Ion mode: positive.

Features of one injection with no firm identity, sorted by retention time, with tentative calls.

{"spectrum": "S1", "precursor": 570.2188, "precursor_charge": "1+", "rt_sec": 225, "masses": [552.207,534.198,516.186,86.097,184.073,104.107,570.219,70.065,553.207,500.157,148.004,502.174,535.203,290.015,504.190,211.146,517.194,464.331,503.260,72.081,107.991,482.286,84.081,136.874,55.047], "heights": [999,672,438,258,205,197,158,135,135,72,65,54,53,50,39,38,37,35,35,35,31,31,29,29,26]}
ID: Formula candidates: C21H41NNaO13S+ (86% of fragment height). Neutral losses: H2O to 552.207, 2 H2O to 534.198, 3 H2O to 516.186. Small ions: 104.107 C5H14NO+, 86.097 C5H12N+, 70.065 C4H8N+.

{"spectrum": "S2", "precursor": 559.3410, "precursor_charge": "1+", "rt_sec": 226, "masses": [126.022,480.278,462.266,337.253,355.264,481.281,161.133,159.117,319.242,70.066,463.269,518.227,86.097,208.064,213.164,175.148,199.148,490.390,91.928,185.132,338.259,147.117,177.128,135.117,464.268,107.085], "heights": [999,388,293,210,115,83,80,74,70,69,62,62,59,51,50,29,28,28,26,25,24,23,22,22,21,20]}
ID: Ion C28H51N2O7S+, likely [M+H]+ of C28H50N2O7S; structure open. This scan alone may not settle the call. (p = 0.82).
Peak formulas, by exact mass: 70.066: C4H8N+ | 86.097: C5H12N+ | 126.022: C2H8NO3S+ | 159.117: C12H15+ | 161.133: C12H17+ | 208.064: C7H14NO4S+ | 213.164: C16H21+ | 319.242: C16H35N2O2S+ | 337.253: C16H37N2O3S+ | 462.266: C26H40NO4S+ (C2H11NO3 lost) | 480.278: C26H42NO5S+ (C2H9NO2 lost)
Candidates for C28H50N2O7S [M+H]+, with the chance of each: CC(CCC(=O)NCCCCN)C1CCC2C3C(O)CC4CC(OS(=O)(=O)O)CCC4(C)C3CC(O)C12C (in silico) 0.14 | CC(CCC(=O)NCCCCN)C1CCC2C3C(O)CC4CC(O)CCC4(C)C3CC(OS(=O)(=O)O)C12C (in silico) 0.03 | not listed 0.83

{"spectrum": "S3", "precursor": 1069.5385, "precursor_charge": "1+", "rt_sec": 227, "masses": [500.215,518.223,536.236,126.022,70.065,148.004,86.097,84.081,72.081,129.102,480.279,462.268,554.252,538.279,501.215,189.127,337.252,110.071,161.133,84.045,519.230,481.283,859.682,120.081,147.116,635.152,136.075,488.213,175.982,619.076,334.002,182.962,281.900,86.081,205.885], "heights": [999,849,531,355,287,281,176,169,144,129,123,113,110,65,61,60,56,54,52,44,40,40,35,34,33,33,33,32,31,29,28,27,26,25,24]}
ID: Small ions: 161.133 C12H17+, 129.102 C6H13N2O+, 110.071 C5H8N3+, 86.097 C5H12N+, 84.081 C5H10N+, 72.081 C4H10N+, 70.065 C4H8N+.

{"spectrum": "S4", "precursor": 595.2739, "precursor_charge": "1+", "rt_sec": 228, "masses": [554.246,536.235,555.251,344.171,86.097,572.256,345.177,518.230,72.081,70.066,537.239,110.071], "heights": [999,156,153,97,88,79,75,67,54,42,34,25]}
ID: Formula candidates: C33H38F3N4OS+ (90% of fragment height). Small ions: 86.097 C5H12N+, 72.081 C4H10N+.

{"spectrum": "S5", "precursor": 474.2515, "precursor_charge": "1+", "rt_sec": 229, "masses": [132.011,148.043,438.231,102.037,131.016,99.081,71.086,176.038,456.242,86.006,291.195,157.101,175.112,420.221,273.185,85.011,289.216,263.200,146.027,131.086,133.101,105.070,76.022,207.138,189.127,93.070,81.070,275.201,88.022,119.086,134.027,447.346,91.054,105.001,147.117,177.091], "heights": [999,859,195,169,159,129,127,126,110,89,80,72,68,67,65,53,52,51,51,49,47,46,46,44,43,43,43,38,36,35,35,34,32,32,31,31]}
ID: Ion C23H40NO7S+, likely [M+H]+ of C23H39NO7S; structure open. (p = 0.86).
Peak formulas, by exact mass: 71.086: C5H11+ | 76.022: C2H6NS+ | 81.070: C6H9+ | 85.011: C4H5S+ | 86.006: C3H4NS+ | 93.070: C7H9+ | 99.081: C6H11O+ | 102.037: C4H8NS+ | 105.070: C8H9+ | 131.016: C5H7O2S+ | 131.086: C10H11+ | 132.011: C4H6NO2S+ | 133.101: C10H13+ | 146.027: C5H8NO2S+ | 148.043: C5H10NO2S+ | 157.101: C12H13+ | 175.112: C12H15O+ | 176.038: C6H10NO3S+ | 189.127: C13H17O+ | 207.138: C13H19O2+ | 263.200: C17H27O2+ | 273.185: C18H25O2+ | 289.216: C19H29O2+ | 291.195: C18H27O3+ | 420.221: C23H34NO4S+ (3 H2O lost) | 438.231: C23H36NO5S+ (2 H2O lost) | 456.242: C23H38NO6S+ (H2O lost)

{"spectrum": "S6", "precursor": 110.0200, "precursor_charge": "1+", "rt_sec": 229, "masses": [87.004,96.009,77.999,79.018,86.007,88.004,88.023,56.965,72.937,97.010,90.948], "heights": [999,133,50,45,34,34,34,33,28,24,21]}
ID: Probably not a sample metabolite as such: magnesium adduct ion, MgC2H4N3O+. (p = 0.92)

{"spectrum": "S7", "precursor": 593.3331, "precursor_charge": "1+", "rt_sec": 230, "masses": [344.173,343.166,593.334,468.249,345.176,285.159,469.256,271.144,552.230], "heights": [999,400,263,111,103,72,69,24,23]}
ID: Ion C33H45N4O6+, likely [M+H]+ of C33H44N4O6; structure open. (p = 0.74).
Peak formulas, by exact mass: 285.159: C17H21N2O2+ | 343.166: C19H23N2O4+ | 344.173: C19H24N2O4+• | 468.249: C26H34N3O5+ | 593.334: C33H45N4O6+ (precursor)
Candidates for C33H44N4O6 [M+H]+, with the chance of each: CCC1=C(C)C(Cc2[nH]c(C=C3N=C(CC4NC(=O)C(C)C4CC)C(C)=C3CCC(=O)O)c(CCC(=O)O)c2C)NC1=O (in silico) 0.16 | not listed 0.84

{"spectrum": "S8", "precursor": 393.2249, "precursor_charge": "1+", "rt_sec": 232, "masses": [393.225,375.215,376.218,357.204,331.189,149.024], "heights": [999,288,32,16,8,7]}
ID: [M+Na]+ of C20H34O6; best candidate, uncertain: 6-keto-PGF1a, CCCCCC(O)C=CC1C(O)CC(O)C1CC(=O)CCCCC(=O)O. Class: Fatty Acyls. (p = 0.65).
Peak formulas, by exact mass: 375.215: C20H32NaO5+ (H2O lost) | 393.225: C20H34NaO6+ (precursor)
Candidates for C20H34O6 [M+Na]+, with the chance of each: 6-keto-PGF1a, CCCCCC(O)C=CC1C(O)CC(O)C1CC(=O)CCCCC(=O)O 0.65 | TXB2, CCCCCC(O)C=CC1OC(O)CC(O)C1CC=CCCCC(=O)O 0.12 | 19R-Hydroxy-PGE1, CC(O)CCCC(O)C=CC1C(O)CC(=O)C1CCCCCCC(=O)O 0.06 | not listed 0.17
